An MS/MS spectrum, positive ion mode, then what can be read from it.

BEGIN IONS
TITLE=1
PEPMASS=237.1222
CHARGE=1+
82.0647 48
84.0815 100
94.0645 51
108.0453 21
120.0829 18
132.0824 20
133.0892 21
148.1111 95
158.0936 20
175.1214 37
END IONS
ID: Ion formula probably C12H17N2O3+. This spectrum alone may not be enough to confirm it. Confidence 0.71.
Peak formulas, by exact mass: 82.0647 C5H8N+; 84.0815 C5H10N+; 94.0645 C6H8N+; 108.0453 C6H6NO+; 133.0892 C9H11N+•; 148.1111 C10H14N+; 175.1214 C11H15N2+

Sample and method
Species: Homo sapiens
Acquired on: 6545 Q-TOF LC/MS
Title: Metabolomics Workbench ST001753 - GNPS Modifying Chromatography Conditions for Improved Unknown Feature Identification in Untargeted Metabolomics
